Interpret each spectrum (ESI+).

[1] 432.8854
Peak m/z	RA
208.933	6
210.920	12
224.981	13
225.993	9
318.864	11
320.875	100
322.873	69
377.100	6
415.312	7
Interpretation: Likely inorganic or metal-containing ion. This scan alone may not settle the call. Estimated probability 0.78. Observed at 16.5 min.

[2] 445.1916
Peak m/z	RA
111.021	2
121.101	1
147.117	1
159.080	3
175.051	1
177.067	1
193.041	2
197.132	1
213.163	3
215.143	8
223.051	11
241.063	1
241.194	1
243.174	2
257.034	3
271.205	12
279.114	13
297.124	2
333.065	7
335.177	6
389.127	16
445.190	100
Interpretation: Losses from the precursor: C4H8 to 389.127. Fragments with one fitting formula: 147.117 C11H15+, 121.101 C9H13+. Observed at 16.4 min.

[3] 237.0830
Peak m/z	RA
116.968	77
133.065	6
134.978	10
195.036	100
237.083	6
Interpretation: Reads as calcium adduct ion (CaC8H21O3S+). Estimated probability 0.93. Observed at 16.1 min.

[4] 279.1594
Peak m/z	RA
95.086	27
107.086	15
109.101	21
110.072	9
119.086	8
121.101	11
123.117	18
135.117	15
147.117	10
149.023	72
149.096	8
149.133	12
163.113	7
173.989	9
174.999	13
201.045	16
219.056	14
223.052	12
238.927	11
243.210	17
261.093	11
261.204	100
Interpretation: Ion formula C16H23O4+; adduct and structure open. Estimated probability 0.93. Observed at 15.2 min.
Candidates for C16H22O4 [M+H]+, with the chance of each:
  Octyl hydrogen phthalate, CCCCCCCCOC(=O)c1ccccc1C(=O)O (0.07)
  Diisobutyl phthalate, CC(C)COC(=O)c1ccccc1C(=O)OCC(C)C (0.03)
  something else (0.90)
Peak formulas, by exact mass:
  m/z 95.086 C7H11+
  m/z 107.086 C8H11+
  m/z 109.101 C8H13+
  m/z 119.086 C9H11+
  m/z 121.101 C9H13+
  m/z 123.117 C9H15+
  m/z 135.117 C10H15+
  m/z 147.117 C11H15+
  m/z 149.023 C8H5O3+
  m/z 149.096 C10H13O+
  m/z 149.133 C11H17+

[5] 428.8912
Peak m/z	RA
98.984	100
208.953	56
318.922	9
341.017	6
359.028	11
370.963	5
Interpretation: Ion formula C9H16Cl6O4P+; adduct and structure open. Observed at 16.6 min.

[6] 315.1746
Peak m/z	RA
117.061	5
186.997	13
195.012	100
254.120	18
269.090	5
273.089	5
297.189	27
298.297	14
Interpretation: Best ion formula, uncertain: C23H23O+. This ion alone may not settle the call. Much of the strong signal is not assigned to this ion. Observed at 14.5 min.

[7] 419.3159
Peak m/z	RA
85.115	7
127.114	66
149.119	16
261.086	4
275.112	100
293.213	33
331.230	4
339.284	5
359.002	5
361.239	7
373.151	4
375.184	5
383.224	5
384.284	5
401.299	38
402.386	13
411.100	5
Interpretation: Best ion formula, uncertain: C26H43O4+. Much of the strong signal is not assigned to this ion. Observed at 16.7 min.

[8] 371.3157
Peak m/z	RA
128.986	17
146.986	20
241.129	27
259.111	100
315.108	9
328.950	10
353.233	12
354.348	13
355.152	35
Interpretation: Ion formula C22H43O4+; adduct and structure open. This scan alone may not settle the call. Much of the strong signal is not assigned to this ion. Observed at 16.6 min.

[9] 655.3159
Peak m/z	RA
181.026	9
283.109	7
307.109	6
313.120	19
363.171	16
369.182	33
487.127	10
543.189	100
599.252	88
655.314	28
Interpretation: Losses from the precursor: C4H8 to 599.252. Formula candidates: C40H44N2NaO5+ 0.35. Observed at 15.0 min.

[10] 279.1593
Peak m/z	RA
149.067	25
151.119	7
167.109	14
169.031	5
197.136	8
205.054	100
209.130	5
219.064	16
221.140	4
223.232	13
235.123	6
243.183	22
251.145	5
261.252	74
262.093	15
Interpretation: Ion formula C16H23O4+; adduct and structure open. This scan alone may not settle the call. Much of the strong signal is not assigned to this ion. Observed at 16.6 min.

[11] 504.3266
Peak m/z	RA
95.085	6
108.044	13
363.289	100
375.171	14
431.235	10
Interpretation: Best ion formula, uncertain: C29H47NO4P+. This scan alone may not settle the call. Observed at 16.4 min.

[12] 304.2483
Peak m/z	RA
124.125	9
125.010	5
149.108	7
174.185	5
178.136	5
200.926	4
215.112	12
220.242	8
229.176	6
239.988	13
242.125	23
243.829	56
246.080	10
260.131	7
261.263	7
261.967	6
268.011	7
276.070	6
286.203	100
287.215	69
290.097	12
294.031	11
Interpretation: Fragments with one fitting formula: 174.185 C10H24NO+, 149.108 C9H13N2+. Observed at 16.2 min.

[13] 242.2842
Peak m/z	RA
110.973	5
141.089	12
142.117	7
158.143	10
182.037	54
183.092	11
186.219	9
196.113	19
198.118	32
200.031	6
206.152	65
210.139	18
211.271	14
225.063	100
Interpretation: Ion formula C16H36N+; adduct and structure open. Observed at 16.6 min.

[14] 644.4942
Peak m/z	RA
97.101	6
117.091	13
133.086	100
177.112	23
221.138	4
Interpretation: Tentatively CCCCCCCCCCCCOCCOCCOCCOCCOCCOCCOCCOCCOCCOCCO or a related isomer (C32H66O11, [M+NH4]+). Estimated probability 0.70. Observed at 16.3 min.
Candidates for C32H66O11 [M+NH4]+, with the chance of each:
  CCCCCCCCCCCCOCCOCCOCCOCCOCCOCCOCCOCCOCCOCCO (0.70)
  something else (0.30)
Peak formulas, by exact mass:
  m/z 97.101 C7H13+
  m/z 117.091 C6H13O2+
  m/z 133.086 C6H13O3+
  m/z 177.112 C8H17O4+
  m/z 221.138 C10H21O5+

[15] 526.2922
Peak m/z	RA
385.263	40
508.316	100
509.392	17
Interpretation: Ion formula C27H45NO7P+; adduct and structure open. This scan alone may not settle the call. Much of the strong signal is not assigned to this ion. Observed at 14.7 min.

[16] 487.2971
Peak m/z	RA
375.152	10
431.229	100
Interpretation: Likely formula C29H43O4P ([M+H]+, ion C29H44O4P+). Much of the strong signal is not assigned to this ion. Observed at 15.3 min.

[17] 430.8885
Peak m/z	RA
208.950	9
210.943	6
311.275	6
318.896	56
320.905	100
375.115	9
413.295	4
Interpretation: Likely inorganic or metal-containing ion. This scan alone may not settle the call. Estimated probability 0.78. Observed at 16.0 min.

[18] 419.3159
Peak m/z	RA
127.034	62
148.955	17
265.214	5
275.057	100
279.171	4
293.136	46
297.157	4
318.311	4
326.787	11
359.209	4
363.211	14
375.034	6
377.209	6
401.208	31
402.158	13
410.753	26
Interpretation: Ion formula C26H43O4+; adduct and structure open. This scan alone may not settle the call. Much of the strong signal is not assigned to this ion. Observed at 14.7 min.

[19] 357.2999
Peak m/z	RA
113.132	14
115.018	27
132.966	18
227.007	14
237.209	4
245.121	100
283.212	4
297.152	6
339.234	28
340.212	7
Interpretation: Best ion formula, uncertain: C21H41O4+. Much of the strong signal is not assigned to this ion. Observed at 16.3 min.

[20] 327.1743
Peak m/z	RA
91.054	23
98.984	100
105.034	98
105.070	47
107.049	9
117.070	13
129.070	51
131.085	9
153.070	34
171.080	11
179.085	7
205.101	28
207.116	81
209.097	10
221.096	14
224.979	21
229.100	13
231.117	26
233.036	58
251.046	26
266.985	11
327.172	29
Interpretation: Likely formula C24H22O ([M+H]+, ion C24H23O+). Estimated probability 0.77. Observed at 15.3 min.
Peak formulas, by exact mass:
  m/z 91.054 C7H7+
  m/z 105.034 C7H5O+
  m/z 105.070 C8H9+
  m/z 107.049 C7H7O+
  m/z 117.070 C9H9+
  m/z 129.070 C10H9+
  m/z 131.085 C10H11+
  m/z 153.070 C12H9+
  m/z 171.080 C12H11O+
  m/z 179.085 C14H11+
  m/z 205.101 C16H13+
  m/z 207.116 C16H15+
  m/z 221.096 C16H13O+
  m/z 229.100 C18H13+ (loss of C6H10O)
  m/z 231.117 C18H15+ (loss of C6H8O)
  m/z 327.172 precursor

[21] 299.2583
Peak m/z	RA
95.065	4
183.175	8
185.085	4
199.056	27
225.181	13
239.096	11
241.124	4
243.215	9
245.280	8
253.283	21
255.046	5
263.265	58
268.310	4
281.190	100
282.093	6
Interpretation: Best ion formula, uncertain: C18H35O3+. Much of the strong signal is not assigned to this ion. Observed at 16.2 min.

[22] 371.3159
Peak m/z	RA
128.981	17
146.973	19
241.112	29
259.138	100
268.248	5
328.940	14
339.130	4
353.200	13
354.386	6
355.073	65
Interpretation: Ion formula C22H43O4+; adduct and structure open. This scan alone may not settle the call. Much of the strong signal is not assigned to this ion. Observed at 15.2 min.

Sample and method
Organism or sample type: Homo sapiens
Mass spectrometer: LTQ Orbitrap Velos
Preparation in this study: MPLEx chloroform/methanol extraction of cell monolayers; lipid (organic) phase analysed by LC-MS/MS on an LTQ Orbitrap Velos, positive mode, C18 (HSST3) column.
Material: cultured lung cells, lipid extract
Method: lipidomics LC-MS/MS, positive mode, C18 column, LTQ Orbitrap Velos
Treatment: mock infection
Time: 12 h
Extract: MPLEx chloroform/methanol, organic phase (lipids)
Strain: Calu-3
Study: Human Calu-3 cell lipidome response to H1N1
